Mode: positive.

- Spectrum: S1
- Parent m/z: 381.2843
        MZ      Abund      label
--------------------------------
  126.0918         19 C7H12NO+
  176.0619         15  C14H8+•
  180.1013         19 C10H14NO2+
  225.1598         19 C12H21N2O2+
  234.1121         33
  236.1312         15
  279.1690         16 C15H23N2O3+
  291.1694         72
  336.2280        100 C18H30N3O3+ (loss of C2H7N)
  381.2863         89 precursor
Assignment: C20H37N4O3+; most likely C20H36N4O3 as [M+H]+. No structure assigned. (p = 0.83). Retention time: 693 s.
Chance of each structure for C20H36N4O3 [M+H]+: CCCCN1C(=O)C(CC(=O)NCCCN(C)C)CC(C(=O)N(C)C)=C1C: 0.11; something else: 0.89

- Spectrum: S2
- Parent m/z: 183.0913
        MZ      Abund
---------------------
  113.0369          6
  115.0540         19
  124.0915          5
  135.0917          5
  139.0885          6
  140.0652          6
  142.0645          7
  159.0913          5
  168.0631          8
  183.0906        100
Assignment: Ion formula C12H11N2+; adduct and structure open. Retention time: 637 s.

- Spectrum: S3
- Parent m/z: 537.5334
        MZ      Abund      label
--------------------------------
  229.1410          2
  251.0417          3
  253.0437          3
  256.2626          5 C16H34NO+
  281.2919         11
  282.2776        100 C18H36NO+
  283.2818         15
  284.2898          5
  299.3080         14
  311.2918          4
Assignment: C34H69N2O2+; most likely C34H68N2O2 as [M+H]+. No structure assigned. Likely class: Fatty Acyls. (p = 0.85). Retention time: 619 s.
Chance of each structure for C34H68N2O2 [M+H]+: N-[2-(hexadecanoylamino)ethyl]hexadecanamide, CCCCCCCCCCCCCCCC(=O)NCCNC(=O)CCCCCCCCCCCCCCC: 0.52; something else: 0.48

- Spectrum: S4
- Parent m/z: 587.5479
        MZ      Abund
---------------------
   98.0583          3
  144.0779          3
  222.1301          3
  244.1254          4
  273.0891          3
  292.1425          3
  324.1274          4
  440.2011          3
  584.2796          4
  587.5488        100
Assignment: Ion formula C36H72N2NaO2+; adduct and structure open. This ion alone may not settle the call. Retention time: 612 s.

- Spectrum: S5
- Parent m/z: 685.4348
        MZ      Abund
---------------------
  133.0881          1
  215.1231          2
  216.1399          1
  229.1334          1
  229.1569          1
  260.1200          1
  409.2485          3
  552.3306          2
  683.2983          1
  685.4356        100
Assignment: Ion formula probably C42H63NaO4P+. This ion alone may not settle the call. Retention time: 608 s.

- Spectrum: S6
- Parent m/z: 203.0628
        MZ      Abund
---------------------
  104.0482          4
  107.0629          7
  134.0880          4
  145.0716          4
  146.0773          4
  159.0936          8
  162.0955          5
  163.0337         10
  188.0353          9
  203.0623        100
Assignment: Ion formula C11H11N2S+; adduct and structure open. A better scan would help confirm this. Retention time: 613 s.

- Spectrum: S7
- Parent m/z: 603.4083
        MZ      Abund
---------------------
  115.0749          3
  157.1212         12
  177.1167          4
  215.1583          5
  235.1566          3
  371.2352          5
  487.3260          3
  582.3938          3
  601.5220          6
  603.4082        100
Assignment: Ion formula probably C30H60NaO10+. A better scan would help confirm this. Retention time: 639 s.

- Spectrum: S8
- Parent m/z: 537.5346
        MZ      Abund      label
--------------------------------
  186.0912          3
  235.1045          3
  253.0397          4
  281.2970         23
  282.2784        100 C18H36NO+
  283.2784         20
  284.2956          7 C18H38NO+
  299.3068         22
  300.3064          8
  499.2648          4
Assignment: Tentatively N-[2-(hexadecanoylamino)ethyl]hexadecanamide, CCCCCCCCCCCCCCCC(=O)NCCNC(=O)CCCCCCCCCCCCCCC or a related isomer (C34H68N2O2, [M+H]+). A better scan would help confirm this. (p = 0.70). Retention time: 620 s.
Chance of each structure for C34H68N2O2 [M+H]+: N-[2-(hexadecanoylamino)ethyl]hexadecanamide, CCCCCCCCCCCCCCCC(=O)NCCNC(=O)CCCCCCCCCCCCCCC: 0.70; something else: 0.30

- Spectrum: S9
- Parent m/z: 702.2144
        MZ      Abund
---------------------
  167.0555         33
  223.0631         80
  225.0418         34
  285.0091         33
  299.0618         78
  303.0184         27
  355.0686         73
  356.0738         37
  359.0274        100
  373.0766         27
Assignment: Likely siloxane background ion. (p = 0.95). Retention time: 636 s.

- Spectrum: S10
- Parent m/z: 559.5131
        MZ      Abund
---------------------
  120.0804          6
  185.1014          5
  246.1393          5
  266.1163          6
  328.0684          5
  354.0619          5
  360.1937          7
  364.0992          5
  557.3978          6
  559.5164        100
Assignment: Ion formula probably C34H68N2NaO2+. This ion alone may not settle the call. Retention time: 618 s.

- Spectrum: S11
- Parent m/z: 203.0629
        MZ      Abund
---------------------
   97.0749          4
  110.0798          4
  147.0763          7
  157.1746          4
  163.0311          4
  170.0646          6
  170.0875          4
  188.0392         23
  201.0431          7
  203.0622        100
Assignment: Ion formula C11H11N2S+; adduct and structure open. A better scan would help confirm this. Retention time: 622 s.

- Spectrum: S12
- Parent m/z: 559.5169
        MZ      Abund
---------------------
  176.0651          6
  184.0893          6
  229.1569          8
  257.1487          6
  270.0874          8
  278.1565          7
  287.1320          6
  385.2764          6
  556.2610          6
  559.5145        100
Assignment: Ion formula C34H68N2NaO2+; adduct and structure open. This ion alone may not settle the call. Retention time: 615 s.

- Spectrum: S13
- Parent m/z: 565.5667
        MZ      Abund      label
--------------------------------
  215.1367          7
  281.2919         14
  282.2779         98 C18H36NO+
  283.2847         19
  299.3055         15 C18H39N2O+
  309.3262         21 C20H41N2+
  310.3108        100 C20H40NO+
  311.3105         19
  327.3369         26 C20H43N2O+
  328.3445          8
Assignment: [M+H]+ of C36H72N2O2; probably N-[2-(hexadecanoylamino)ethyl]octadecanamide, CCCCCCCCCCCCCCCCCC(=O)NCCNC(=O)CCCCCCCCCCCCCCC or a near isomer. (p = 0.71). Retention time: 623 s.
Chance of each structure for C36H72N2O2 [M+H]+: N-[2-(hexadecanoylamino)ethyl]octadecanamide, CCCCCCCCCCCCCCCCCC(=O)NCCNC(=O)CCCCCCCCCCCCCCC: 0.71; something else: 0.29

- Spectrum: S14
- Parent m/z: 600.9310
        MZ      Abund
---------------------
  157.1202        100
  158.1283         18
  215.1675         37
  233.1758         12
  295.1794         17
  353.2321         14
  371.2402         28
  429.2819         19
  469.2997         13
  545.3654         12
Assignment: Small ions: 158.1283 C7H16N3O+. Retention time: 642 s.

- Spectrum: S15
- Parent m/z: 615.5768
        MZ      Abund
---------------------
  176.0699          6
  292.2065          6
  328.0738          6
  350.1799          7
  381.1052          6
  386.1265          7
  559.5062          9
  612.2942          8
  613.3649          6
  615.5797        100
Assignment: Ion formula probably C38H76N2NaO2+. This ion alone may not settle the call. Retention time: 679 s.

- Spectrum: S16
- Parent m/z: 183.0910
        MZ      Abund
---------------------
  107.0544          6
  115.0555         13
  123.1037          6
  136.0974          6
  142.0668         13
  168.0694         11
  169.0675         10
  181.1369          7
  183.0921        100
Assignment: Ion formula C12H11N2+; adduct and structure open. Retention time: 656 s.

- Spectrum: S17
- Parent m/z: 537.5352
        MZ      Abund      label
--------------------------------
  254.2465          4
  256.2642          3
  281.2920         12
  282.2264          3
  282.2782        100 C18H36NO+
  283.2852         17
  299.3047         17 C18H39N2O+
  300.3045          4
  400.1252          2
  497.1927          2
Assignment: Tentatively N-[2-(hexadecanoylamino)ethyl]hexadecanamide, CCCCCCCCCCCCCCCC(=O)NCCNC(=O)CCCCCCCCCCCCCCC or a related isomer (C34H68N2O2, [M+H]+). Likely class: Fatty Acyls. (p = 0.66). Retention time: 661 s.
Chance of each structure for C34H68N2O2 [M+H]+: N-[2-(hexadecanoylamino)ethyl]hexadecanamide, CCCCCCCCCCCCCCCC(=O)NCCNC(=O)CCCCCCCCCCCCCCC: 0.66; something else: 0.34

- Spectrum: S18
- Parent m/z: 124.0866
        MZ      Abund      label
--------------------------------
  107.0597         11 C6H7N2+ (loss of NH3)
  110.0853          6
  124.0869        100 precursor
Assignment: C6H10N3+; most likely C6H9N3 as [M+H]+. No structure assigned. A better scan would help confirm this. (p = 0.84). Retention time: 780 s.
Chance of each structure for C6H9N3 [M+H]+: benzene-1,2,4-triamine, Nc1ccc(N)c(N)c1: 0.25; benzene-1,3,5-triamine, Nc1cc(N)cc(N)c1: 0.08; benzene-1,2,3-triamine, Nc1cccc(N)c1N: 0.04; something else: 0.63

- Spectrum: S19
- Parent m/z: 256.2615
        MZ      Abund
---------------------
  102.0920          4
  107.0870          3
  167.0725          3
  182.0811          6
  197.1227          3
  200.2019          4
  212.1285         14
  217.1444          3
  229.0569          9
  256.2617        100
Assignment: Ion formula probably C16H34NO+. A better scan would help confirm this. Retention time: 607 s.

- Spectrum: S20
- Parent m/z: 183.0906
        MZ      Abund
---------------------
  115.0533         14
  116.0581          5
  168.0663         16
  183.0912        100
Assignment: Ion formula C12H11N2+; adduct and structure open. Retention time: 648 s.

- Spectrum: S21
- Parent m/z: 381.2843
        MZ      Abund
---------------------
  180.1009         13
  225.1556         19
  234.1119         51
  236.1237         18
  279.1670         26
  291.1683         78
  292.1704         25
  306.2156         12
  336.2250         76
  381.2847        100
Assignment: Unknown. Retention time: 661 s.

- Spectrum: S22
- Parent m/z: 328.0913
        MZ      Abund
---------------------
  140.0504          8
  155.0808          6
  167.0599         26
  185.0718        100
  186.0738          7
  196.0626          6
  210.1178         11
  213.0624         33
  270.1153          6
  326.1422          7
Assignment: Not annotated. Retention time: 616 s.

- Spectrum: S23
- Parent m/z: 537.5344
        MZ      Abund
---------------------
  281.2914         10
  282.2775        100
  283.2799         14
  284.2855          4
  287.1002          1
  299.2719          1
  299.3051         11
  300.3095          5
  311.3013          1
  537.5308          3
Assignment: Ion formula C34H69N2O2+; adduct and structure open. A better scan would help confirm this. Retention time: 627 s.

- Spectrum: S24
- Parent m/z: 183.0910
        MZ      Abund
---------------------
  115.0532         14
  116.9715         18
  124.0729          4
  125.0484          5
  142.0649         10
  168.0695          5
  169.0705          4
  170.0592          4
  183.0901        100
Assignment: Ion formula C12H11N2+; adduct and structure open. Retention time: 655 s.

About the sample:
Source: Cutibacterium acnes
Mass spectrometer: maXis
Preparation in this study: Supernatant adsorbed on XAD16 resin (4 h shaking), eluted with methanol, freeze-dried, resuspended; UPLC C18 (Kinetex 50x2.1 mm), maXis Q-TOF, ESI positive.
Setting: anaerobic culture
Method: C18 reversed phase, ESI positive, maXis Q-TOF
Medium: BHI liquid medium
Strain: KPA171202
Material: culture supernatant XAD16 extract
Treatment: monoculture
Dataset: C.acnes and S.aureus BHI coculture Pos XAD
